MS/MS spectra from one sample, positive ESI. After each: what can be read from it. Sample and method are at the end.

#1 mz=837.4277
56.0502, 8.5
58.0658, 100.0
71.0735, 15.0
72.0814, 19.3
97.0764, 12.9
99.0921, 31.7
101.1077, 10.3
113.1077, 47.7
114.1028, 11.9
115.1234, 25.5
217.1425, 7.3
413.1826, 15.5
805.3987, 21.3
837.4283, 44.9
Tentatively COC1C=COC2(C)Oc3c(C)c(O)c4c(O)c(c(C=NN5CCCN(C)CC5)c(O)c4c3C2=O)NC(=O)C(C)=CC=CC(C)C(O)C(C)C(O)C(C)C(OC(C)=O)C1C or a related isomer (C44H60N4O12, [M+H]+). RT 9.8 min.
Annotated peaks: 837.4283 C44H61N4O12+ (precursor); 413.1826 C21H25N4O5+; 115.1234 C6H15N2+; 114.1028 C5H12N3+; 113.1077 C6H13N2+; 101.1077 C5H13N2+; 99.0921 C5H11N2+; 97.0764 C5H9N2+; 72.0814 C4H10N+; 58.0658 C3H8N+; 56.0502 C3H6N+
Possible structures for C44H60N4O12 [M+H]+ (probability): Rifametane, CCN(CC)C(C)=NN=Cc1c2c(O)c3c(O)c(C)c4c(c3c1O)C(=O)C(C)(OC=CC(OC)C(C)C(OC(C)=O)C(C)C(O)C(C)C(O)C(C)C=CC=C(C)C(=O)N2)O4 (0.24); CCN1CCN(N=Cc2c3c(O)c4c(O)c(C)c5c(c4c2O)C(=O)C(C)(OC=CC(OC)C(C)C(OC(C)=O)C(C)C(O)C(C)C(O)C(C)C=CC=C(C)C(=O)N3)O5)CC1 (0.23); COC1C=COC2(C)Oc3c(C)c(O)c4c(O)c(c(C=NN5CCCN(C)CC5)c(O)c4c3C2=O)NC(=O)C(C)=CC=CC(C)C(O)C(C)C(O)C(C)C(OC(C)=O)C1C (0.07); none of these (0.46)

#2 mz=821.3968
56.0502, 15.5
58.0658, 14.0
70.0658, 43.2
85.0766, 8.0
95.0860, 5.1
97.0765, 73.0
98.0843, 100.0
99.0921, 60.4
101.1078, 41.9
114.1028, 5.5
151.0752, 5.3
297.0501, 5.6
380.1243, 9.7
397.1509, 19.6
[M+H]+ of C43H56N4O12; best candidate, uncertain: COC1C=COC2(C)Oc3c(C)c(O)c4c(c3C2=O)C(=O)C(C=NN2CCN(C)CC2)=C(NC(=O)C(C)=CC=CC(C)C(O)C(C)C(O)C(C)C(OC(C)=O)C1C)C4=O. RT 9.7 min.
Annotated peaks: 380.1243 C20H18N3O5+; 297.0501 C15H9N2O5+; 151.0752 C9H11O2+; 114.1028 C5H12N3+; 101.1078 C5H13N2+; 99.0921 C5H11N2+; 97.0765 C5H9N2+; 95.0860 C7H11+; 85.0766 C4H9N2+; 70.0658 C4H8N+; 58.0658 C3H8N+; 56.0502 C3H6N+
Possible structures for C43H56N4O12 [M+H]+ (probability): COC1C=COC2(C)Oc3c(C)c(O)c4c(c3C2=O)C(=O)C(C=NN2CCN(C)CC2)=C(NC(=O)C(C)=CC=CC(C)C(O)C(C)C(O)C(C)C(OC(C)=O)C1C)C4=O (0.65); none of these (0.35)

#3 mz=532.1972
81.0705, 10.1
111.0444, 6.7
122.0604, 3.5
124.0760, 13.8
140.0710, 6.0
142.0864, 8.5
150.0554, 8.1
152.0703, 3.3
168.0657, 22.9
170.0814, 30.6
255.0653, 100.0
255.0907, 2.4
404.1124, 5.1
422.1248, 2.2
Candidate ion formulas, none certain: C30H30NO8+, score 0.73. Top candidate: [M+H]+ of C30H29NO8. Under C30H30NO8+: fragment formulas: 404.1124 C23H18NO6+, 255.0653 C15H11O4+, 170.0814 C8H12NO3+, 168.0657 C8H10NO3+, 150.0554 C8H8NO2+, 142.0864 C7H12NO2+, 140.0710 C7H10NO2+, 124.0760 C7H10NO+, 111.0444 C6H7O2+, 81.0705 C6H9+. RT 10.1 min.

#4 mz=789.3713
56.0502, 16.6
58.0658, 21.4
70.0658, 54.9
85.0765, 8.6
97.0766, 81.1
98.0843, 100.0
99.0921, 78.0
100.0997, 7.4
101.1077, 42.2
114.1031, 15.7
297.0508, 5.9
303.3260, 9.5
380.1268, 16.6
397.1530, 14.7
Likely formula C42H52N4O11 ([M+H]+, ion C42H53N4O11+). RT 9.7 min.
Annotated peaks: 397.1530 C22H23NO6+•; 297.0508 C15H9N2O5+; 114.1031 C5H12N3+; 101.1077 C5H13N2+; 99.0921 C5H11N2+; 97.0766 C5H9N2+; 85.0765 C4H9N2+; 70.0658 C4H8N+; 58.0658 C3H8N+; 56.0502 C3H6N+
Possible structures for C42H52N4O11 [M+H]+ (probability): CC(=O)OC1C(C)CC=COC2(C)Oc3c(C)c(O)c4c(c3C2=O)C(=O)C(C=NN2CCN(C)CC2)=C(NC(=O)C(C)=CC=CC(C)C(O)C(C)C(=O)C1C)C4=O (in silico) (0.11); none of these (0.89)

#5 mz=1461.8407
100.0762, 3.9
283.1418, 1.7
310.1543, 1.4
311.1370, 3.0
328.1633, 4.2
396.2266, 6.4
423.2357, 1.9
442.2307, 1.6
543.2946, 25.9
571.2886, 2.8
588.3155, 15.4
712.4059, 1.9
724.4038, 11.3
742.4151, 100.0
Ion formula probably C80H114N10NaO14+. Much of the strong signal is not assigned to this ion. RT 9.8 min.

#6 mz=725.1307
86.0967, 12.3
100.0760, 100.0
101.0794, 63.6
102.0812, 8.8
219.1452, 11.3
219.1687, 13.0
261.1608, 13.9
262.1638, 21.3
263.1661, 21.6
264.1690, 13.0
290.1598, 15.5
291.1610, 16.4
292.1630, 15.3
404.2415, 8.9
Small ions: 100.0760 C5H10NO+, 86.0967 C5H12N+. RT 9.8 min.

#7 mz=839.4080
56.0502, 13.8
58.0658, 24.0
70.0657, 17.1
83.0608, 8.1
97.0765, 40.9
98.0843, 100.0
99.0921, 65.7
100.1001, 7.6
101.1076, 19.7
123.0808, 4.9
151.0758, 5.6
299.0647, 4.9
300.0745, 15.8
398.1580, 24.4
Tentatively COC1C=COC2(C)Oc3c(C)c(O)c4c(O)c(c(C=NN5CCN(C)CC5)c(O)c4c3C2=O)NC(=O)C(CO)=CC=CC(C)C(O)C(C)C(O)C(C)C(OC(C)=O)C1C or a related isomer (C43H58N4O13, [M+H]+). RT 10.0 min.
Annotated peaks: 300.0745 C15H12N2O5+•; 151.0758 C9H11O2+; 123.0808 C8H11O+; 101.1076 C5H13N2+; 99.0921 C5H11N2+; 97.0765 C5H9N2+; 83.0608 C4H7N2+; 70.0657 C4H8N+; 58.0658 C3H8N+; 56.0502 C3H6N+

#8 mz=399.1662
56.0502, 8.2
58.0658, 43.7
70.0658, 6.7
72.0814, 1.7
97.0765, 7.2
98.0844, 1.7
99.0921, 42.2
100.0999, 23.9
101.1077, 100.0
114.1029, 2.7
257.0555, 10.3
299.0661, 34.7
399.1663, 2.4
Small ions: 101.1077 C5H13N2+, 99.0921 C5H11N2+, 97.0765 C5H9N2+. RT 9.8 min.

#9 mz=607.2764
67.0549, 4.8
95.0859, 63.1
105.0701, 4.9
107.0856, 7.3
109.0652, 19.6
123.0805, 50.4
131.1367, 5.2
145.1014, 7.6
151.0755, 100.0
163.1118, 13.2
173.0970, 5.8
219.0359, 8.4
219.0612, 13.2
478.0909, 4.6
Small ions: 163.1118 C11H15O+, 151.0755 C9H11O2+, 145.1014 C11H13+, 123.0805 C8H11O+, 109.0652 C7H9O+, 107.0856 C8H11+, 95.0859 C7H11+. Candidate ion formulas, none certain: C32H39N4O8+, score 0.12. RT 9.8 min.

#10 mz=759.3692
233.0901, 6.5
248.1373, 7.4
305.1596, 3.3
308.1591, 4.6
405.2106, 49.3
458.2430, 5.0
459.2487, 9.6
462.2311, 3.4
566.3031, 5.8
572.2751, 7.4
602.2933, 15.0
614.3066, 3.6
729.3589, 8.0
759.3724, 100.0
Ion formula probably C38H52N6NaO9+. RT 10.0 min.
Annotated peaks: 759.3724 C38H52N6NaO9+ (precursor); 729.3589 C37H50N6NaO8+ loss of CH2O; 602.2933 C28H43N4NaO9+•; 566.3031 C35H40N3O4+; 308.1591 C13H23N3NaO4+; 248.1373 C11H19N3NaO2+; 233.0901 C10H14N2NaO3+

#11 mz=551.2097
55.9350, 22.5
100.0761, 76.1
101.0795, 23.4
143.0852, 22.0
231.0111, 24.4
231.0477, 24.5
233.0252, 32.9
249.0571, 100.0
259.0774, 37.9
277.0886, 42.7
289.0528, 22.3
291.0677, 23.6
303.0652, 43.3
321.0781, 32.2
Small ions: 143.0852 C11H11+, 100.0761 C5H10NO+. RT 9.8 min.

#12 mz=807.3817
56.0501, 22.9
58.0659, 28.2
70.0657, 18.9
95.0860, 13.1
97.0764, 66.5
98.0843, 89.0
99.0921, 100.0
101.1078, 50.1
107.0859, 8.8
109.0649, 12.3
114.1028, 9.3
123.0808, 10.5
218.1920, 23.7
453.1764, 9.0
Tentatively COC1C=COC2(C)Oc3c4c(O)c5c(O)c(c(C=NN6CCN(C)CC6)c(O)c5c3C2=O)NC(=O)C(C)=CC=CC(C)C(O)C(C)C(O)C(C)C(OC(C)=O)C41C or a related isomer (C42H54N4O12, [M+H]+). RT 10.0 min.
Annotated peaks: 123.0808 C8H11O+; 114.1028 C5H12N3+; 109.0649 C7H9O+; 107.0859 C8H11+; 101.1078 C5H13N2+; 99.0921 C5H11N2+; 97.0764 C5H9N2+; 95.0860 C7H11+; 70.0657 C4H8N+; 58.0659 C3H8N+; 56.0501 C3H6N+
Possible structures for C42H54N4O12 [M+H]+ (probability): CC(=O)OC1C(C)C(O)C=COC2(C)Oc3c(C)c(O)c4c(c3C2=O)C(=O)C(C=NN2CCN(C)CC2)=C(NC(=O)C(C)=CC=CC(C)C(O)C(C)C(O)C1C)C4=O (in silico) (0.04); COC1C=COC2(C)Oc3c4c(O)c5c(O)c(c(C=NN6CCN(C)CC6)c(O)c5c3C2=O)NC(=O)C(C)=CC=CC(C)C(O)C(C)C(O)C(C)C(OC(C)=O)C41C (0.04); COC1C=COC2(C)Oc3c(C)c(O)c4c(c3C2=O)C(=O)c2c(NN3CCN(C)CC3)c(c(=O)[nH]c2=C4O)=CC=CC(C)C(O)C(C)C(O)C(C)C(OC(C)=O)C1C (0.03); none of these (0.89)

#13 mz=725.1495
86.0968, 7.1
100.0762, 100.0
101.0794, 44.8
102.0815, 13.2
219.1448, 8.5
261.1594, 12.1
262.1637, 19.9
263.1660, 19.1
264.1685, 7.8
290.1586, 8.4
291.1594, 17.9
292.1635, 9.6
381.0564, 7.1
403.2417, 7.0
Small ions: 100.0762 C5H10NO+, 86.0968 C5H12N+. RT 9.7 min.

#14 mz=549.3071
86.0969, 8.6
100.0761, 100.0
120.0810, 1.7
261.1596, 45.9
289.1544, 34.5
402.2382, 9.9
Ion formula probably C31H41N4O5+. RT 9.7 min.
Annotated peaks: 402.2382 C22H32N3O4+; 289.1544 C16H21N2O3+; 261.1596 C15H21N2O2+; 100.0761 C5H10NO+; 86.0969 C5H12N+
Possible structures for C31H42N4O6 [M+H-H2O]+ (probability): CC(C)CC(NC(=O)C(CCc1ccccc1)NC(=O)CN1CCOCC1)C(=O)NC(Cc1ccccc1)C(=O)O (0.21); none of these (0.79)

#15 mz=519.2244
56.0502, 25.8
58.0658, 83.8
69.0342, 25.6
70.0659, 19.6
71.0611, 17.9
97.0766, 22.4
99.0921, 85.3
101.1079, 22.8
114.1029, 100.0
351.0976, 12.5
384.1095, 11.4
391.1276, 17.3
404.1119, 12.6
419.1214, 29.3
Tentatively Lurtotecan, CCC1(O)C(=O)OCc2c1cc1n(c2=O)Cc2c-1nc1cc3c(cc1c2CN1CCN(C)CC1)OCCO3 or a related isomer (C28H30N4O6, [M+H]+). RT 9.6 min.
Annotated peaks: 404.1119 C21H16N4O5+•; 351.0976 C19H15N2O5+; 114.1029 C5H12N3+; 101.1079 C5H13N2+; 99.0921 C5H11N2+; 97.0766 C5H9N2+; 71.0611 C3H7N2+; 70.0659 C4H8N+; 69.0342 C4H5O+; 58.0658 C3H8N+; 56.0502 C3H6N+

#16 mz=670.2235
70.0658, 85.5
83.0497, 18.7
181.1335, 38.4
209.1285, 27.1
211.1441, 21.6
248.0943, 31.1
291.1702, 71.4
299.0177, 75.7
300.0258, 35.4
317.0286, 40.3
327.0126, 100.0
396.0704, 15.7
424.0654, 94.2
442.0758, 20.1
Tentatively CC(C)CC1C(=O)N2CCCC2C2(O)OC(NC(=O)C3(O)C=C4c5cccc6[nH]c(Br)c(c56)CC4N(C)C3)(C(C)C)C(=O)N12 or a related isomer (C32H40BrN5O6, [M+H]+). RT 9.7 min.
Annotated peaks: 442.0758 C21H21BrN3O3+; 424.0654 C21H19BrN3O2+; 396.0704 C20H19BrN3O+; 327.0126 C16H12BrN2O+; 317.0286 C15H14BrN2O+; 299.0177 C15H12BrN2+; 291.1702 C16H23N2O3+; 211.1441 C11H19N2O2+; 209.1285 C11H17N2O2+; 181.1335 C10H17N2O+; 83.0497 C5H7O+; 70.0658 C4H8N+
Possible structures for C32H40BrN5O6 [M+H]+ (probability): CC(C)CC1C(=O)N2CCCC2C2(O)OC(NC(=O)C3(O)C=C4c5cccc6[nH]c(Br)c(c56)CC4N(C)C3)(C(C)C)C(=O)N12 (0.26); CCC(C)C1C(=O)N2CCCC2C2(O)OC(NC(=O)C3(O)C=C4c5cccc6[nH]c(Br)c(c56)CC4N(C)C3)(C(C)C)C(=O)N12 (in silico) (0.06); none of these (0.68)

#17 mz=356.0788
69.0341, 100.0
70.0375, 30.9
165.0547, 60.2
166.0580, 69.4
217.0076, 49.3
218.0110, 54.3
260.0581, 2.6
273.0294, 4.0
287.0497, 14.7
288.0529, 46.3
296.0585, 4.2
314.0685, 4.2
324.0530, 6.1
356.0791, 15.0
Likely metal adduct ion. RT 9.7 min.

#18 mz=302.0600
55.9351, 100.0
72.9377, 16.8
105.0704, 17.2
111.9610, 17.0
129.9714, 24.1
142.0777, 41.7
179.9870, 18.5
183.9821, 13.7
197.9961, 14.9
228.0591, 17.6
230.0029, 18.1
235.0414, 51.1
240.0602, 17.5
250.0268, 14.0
Probably not a sample metabolite as such: iron adduct ion, FeC15H18O3+. RT 9.8 min.

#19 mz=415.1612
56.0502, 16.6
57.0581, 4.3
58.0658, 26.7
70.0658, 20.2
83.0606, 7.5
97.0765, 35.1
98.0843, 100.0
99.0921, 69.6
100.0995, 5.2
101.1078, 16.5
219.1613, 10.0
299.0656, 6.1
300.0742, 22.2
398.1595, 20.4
Candidate ion formulas, none certain: C20H23N4O6+, score 0.55. Top candidate: [M+H]+ of C20H22N4O6. Under C20H23N4O6+: peaks explained: 219.1613 C12H19N4+, 101.1078 C5H13N2+, 99.0921 C5H11N2+, 97.0765 C5H9N2+, 83.0606 C4H7N2+, 70.0658 C4H8N+, 58.0658 C3H8N+, 56.0502 C3H6N+. RT 10.0 min.

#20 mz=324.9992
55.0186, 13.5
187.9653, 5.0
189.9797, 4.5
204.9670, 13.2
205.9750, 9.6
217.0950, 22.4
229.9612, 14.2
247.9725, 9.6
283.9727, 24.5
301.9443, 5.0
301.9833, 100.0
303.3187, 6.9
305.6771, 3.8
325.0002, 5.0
Likely inorganic or metal-containing ion. RT 10.0 min.

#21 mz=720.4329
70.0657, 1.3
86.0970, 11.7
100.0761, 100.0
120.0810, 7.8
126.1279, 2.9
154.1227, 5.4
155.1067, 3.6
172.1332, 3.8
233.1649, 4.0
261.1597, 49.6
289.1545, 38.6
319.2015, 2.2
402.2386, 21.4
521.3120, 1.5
Tentatively Carfilzomib, CC(C)CC(NC(=O)C(CCc1ccccc1)NC(=O)CN1CCOCC1)C(=O)NC(Cc1ccccc1)C(=O)NC(CC(C)C)C(=O)C1(C)CO1 or a related isomer (C40H57N5O7, [M+H]+). RT 9.7 min.
Annotated peaks: 402.2386 C22H32N3O4+; 289.1545 C16H21N2O3+; 261.1597 C15H21N2O2+; 233.1649 C14H21N2O+; 154.1227 C9H16NO+; 120.0810 C8H10N+; 100.0761 C5H10NO+; 86.0970 C5H12N+
Possible structures for C40H57N5O7 [M+H]+ (probability): Carfilzomib, CC(C)CC(NC(=O)C(CCc1ccccc1)NC(=O)CN1CCOCC1)C(=O)NC(Cc1ccccc1)C(=O)NC(CC(C)C)C(=O)C1(C)CO1 (0.63); none of these (0.37)

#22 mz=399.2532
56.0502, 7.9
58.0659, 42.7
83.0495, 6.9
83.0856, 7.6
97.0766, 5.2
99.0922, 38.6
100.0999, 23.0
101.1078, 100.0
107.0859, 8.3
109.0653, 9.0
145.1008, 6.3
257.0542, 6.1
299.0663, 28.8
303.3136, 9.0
Small ions: 109.0653 C7H9O+, 107.0859 C8H11+, 101.1078 C5H13N2+, 99.0922 C5H11N2+, 97.0766 C5H9N2+, 83.0856 C6H11+, 83.0495 C5H7O+. RT 9.6 min.

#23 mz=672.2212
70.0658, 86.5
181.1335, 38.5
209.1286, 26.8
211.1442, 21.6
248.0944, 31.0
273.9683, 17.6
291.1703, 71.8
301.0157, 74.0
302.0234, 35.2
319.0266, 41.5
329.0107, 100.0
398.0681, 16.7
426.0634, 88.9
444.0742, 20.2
Ion formula probably C32H41BrN5O6+. The selected precursor is its M+2 isotope peak. RT 9.7 min.

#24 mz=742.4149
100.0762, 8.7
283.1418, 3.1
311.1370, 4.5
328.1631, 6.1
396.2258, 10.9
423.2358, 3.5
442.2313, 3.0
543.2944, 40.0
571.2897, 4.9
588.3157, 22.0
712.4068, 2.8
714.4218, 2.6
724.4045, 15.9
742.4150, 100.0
Tentatively Carfilzomib, CC(C)CC(NC(=O)C(CCc1ccccc1)NC(=O)CN1CCOCC1)C(=O)NC(Cc1ccccc1)C(=O)NC(CC(C)C)C(=O)C1(C)CO1 or a related isomer (C40H57N5O7, [M+Na]+). RT 9.8 min.
Annotated peaks: 742.4150 C40H57N5NaO7+ (precursor); 724.4045 C40H55N5NaO6+ loss of H2O; 714.4218 C39H57N5NaO6+ loss of CO; 712.4068 C39H55N5NaO6+ loss of CH2O; 588.3157 C31H43N5NaO5+; 571.2897 C31H40N4NaO5+; 543.2944 C30H40N4NaO4+; 423.2358 C21H36NaO7+; 328.1631 C16H23N3NaO3+; 311.1370 C16H20N2NaO3+; 283.1418 C15H20N2NaO2+; 100.0762 C5H10NO+
Possible structures for C40H57N5O7 [M+Na]+ (probability): Carfilzomib, CC(C)CC(NC(=O)C(CCc1ccccc1)NC(=O)CN1CCOCC1)C(=O)NC(Cc1ccccc1)C(=O)NC(CC(C)C)C(=O)C1(C)CO1 (0.69); none of these (0.31)

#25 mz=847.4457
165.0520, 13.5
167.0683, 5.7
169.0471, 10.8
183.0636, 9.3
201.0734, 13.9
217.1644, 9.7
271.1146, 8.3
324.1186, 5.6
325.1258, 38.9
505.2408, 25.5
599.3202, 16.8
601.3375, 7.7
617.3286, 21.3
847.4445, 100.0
Tentatively CCC1C=C(C)C(O)CC=CC=C(COC2OC(C)C(O)C(O)C2OC)C(=O)OC(C(C)O)CC=C(C)C=C(C)C1OC1OC(C)(C)C(OC(=O)C(C)C)C(O)C1O or a related isomer (C43H68O15, [M+Na]+). RT 9.6 min.
Annotated peaks: 847.4445 C43H68NaO15+ (precursor); 617.3286 C32H50NaO10+; 601.3375 C34H49O9+; 599.3202 C32H48NaO9+; 505.2408 C25H38NaO9+; 325.1258 C14H22NaO7+; 324.1186 C14H21NaO7+•; 271.1146 C11H20NaO6+; 201.0734 C7H14NaO5+; 183.0636 C7H12NaO4+; 169.0471 C6H10NaO4+; 167.0683 C7H12NaO3+; 165.0520 C7H10NaO3+
Possible structures for C43H68O15 [M+Na]+ (probability): CCC1C=C(C)C(O)CC=CC=C(COC2OC(C)C(O)C(O)C2OC)C(=O)OC(C(C)O)CC=C(C)C=C(C)C1OC1OC(C)(C)C(OC(=O)C(C)C)C(O)C1O (0.54); none of these (0.46)

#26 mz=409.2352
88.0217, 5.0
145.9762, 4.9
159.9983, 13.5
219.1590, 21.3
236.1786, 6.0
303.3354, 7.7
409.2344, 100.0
Composition C24H34NaO4+; not identified further. This ion alone may not settle the call. RT 10.1 min.

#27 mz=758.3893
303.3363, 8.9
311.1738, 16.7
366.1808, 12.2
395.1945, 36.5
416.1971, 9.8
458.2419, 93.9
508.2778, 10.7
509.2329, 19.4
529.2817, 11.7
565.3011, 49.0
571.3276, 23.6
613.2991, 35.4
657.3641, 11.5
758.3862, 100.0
Likely Carfilzomib, CC(C)CC(NC(=O)C(CCc1ccccc1)NC(=O)CN1CCOCC1)C(=O)NC(Cc1ccccc1)C(=O)NC(CC(C)C)C(=O)C1(C)CO1 or a close isomer (C40H57N5O7, [M+K]+). This ion alone may not settle the call. RT 10.0 min.
Annotated peaks: 758.3862 C40H57KN5O7+ (precursor); 613.2991 C30H46KN4O7+; 529.2817 C31H37N4O4+; 509.2329 C29H34KN4O2+; 458.2419 C23H37KN3O4+; 416.1971 C25H26N3O3+; 395.1945 C18H32KN2O5+; 311.1738 C14H28KN2O3+

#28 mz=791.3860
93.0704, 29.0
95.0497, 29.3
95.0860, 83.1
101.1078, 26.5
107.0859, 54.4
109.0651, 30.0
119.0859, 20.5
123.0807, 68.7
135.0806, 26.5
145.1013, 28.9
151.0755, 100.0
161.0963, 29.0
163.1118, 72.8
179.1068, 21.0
Tentatively COC1C=COC2(C)Oc3c(C)c(O)c4c(O)c(c5c(c4c3C2=O)=NC2(CCNCC2)N=5)NC(=O)C(C)=CC=CC(C)C(O)C(C)C(O)C(C)C(OC(C)=O)C1C or a related isomer (C42H54N4O11, [M+H]+). RT 9.9 min.
Annotated peaks: 179.1068 C11H15O2+; 163.1118 C11H15O+; 161.0963 C11H13O+; 151.0755 C9H11O2+; 145.1013 C11H13+; 135.0806 C9H11O+; 123.0807 C8H11O+; 119.0859 C9H11+; 109.0651 C7H9O+; 107.0859 C8H11+; 101.1078 C5H13N2+; 95.0860 C7H11+; 95.0497 C6H7O+; 93.0704 C7H9+

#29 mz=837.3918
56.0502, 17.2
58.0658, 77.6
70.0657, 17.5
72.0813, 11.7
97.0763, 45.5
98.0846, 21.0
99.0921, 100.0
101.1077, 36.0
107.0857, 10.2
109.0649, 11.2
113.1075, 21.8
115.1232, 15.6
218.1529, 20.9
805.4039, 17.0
Likely formula C43H56N4O13 ([M+H]+, ion C43H57N4O13+). RT 9.9 min.
Annotated peaks: 218.1529 C12H18N4+•; 115.1232 C6H15N2+; 113.1075 C6H13N2+; 109.0649 C7H9O+; 107.0857 C8H11+; 101.1077 C5H13N2+; 99.0921 C5H11N2+; 97.0763 C5H9N2+; 72.0813 C4H10N+; 70.0657 C4H8N+; 58.0658 C3H8N+; 56.0502 C3H6N+

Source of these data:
MS platform: Q Exactive HF
Preparation in this study: Mixture of known natural product standards analysed on a Q Exactive HF with DDA MS/MS or all-ion fragmentation.
Run details: material: mixture of known natural products; method: data dependent acquisition MS/MS (DDA), Q Exactive HF; run type: standard
Project: DDA MS/MS and AIF of a mixture of known Natural Products.
Keywords: DDA, AIF, Natural Products
Repository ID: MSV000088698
